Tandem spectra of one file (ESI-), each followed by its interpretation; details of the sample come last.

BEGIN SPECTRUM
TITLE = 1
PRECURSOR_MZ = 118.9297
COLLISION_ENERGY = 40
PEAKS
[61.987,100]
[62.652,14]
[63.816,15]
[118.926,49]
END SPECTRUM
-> Reads as inorganic or metal-containing ion. This scan alone may not settle the call. Elutes at 72 s.

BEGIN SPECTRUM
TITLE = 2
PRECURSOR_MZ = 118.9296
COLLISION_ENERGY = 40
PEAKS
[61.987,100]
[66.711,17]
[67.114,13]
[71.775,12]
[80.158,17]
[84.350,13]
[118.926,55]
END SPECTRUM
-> Reads as inorganic or metal-containing ion. This scan alone may not settle the call. Elutes at 69 s.

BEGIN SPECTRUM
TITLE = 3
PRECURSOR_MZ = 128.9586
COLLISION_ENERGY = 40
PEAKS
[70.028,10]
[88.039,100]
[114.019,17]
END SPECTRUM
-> Tentative composition C3HN2S2-. This scan alone may not settle the call. Some main peaks are unassigned, so the spectrum may be mixed. Elutes at 70 s.

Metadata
Source: Homo sapiens
MS platform: Thermo Q Exactive HF-X Orbitrap
Study design: Untargeted metabolomics of ferroptosis-resistant gastric cancer cells (SNU-668, Erastin-resistant) with ESRP1 knocked down by shRNA versus non-targeting control shRNA. The study asks how loss of ESRP1 changes cell metabolism.
Sample metadata: genotype: non-targeting control shRNA; strain: SNU-668 Erastin-resistant; material: gastric cancer cells; method: negative ion mode; treatment: Control
Data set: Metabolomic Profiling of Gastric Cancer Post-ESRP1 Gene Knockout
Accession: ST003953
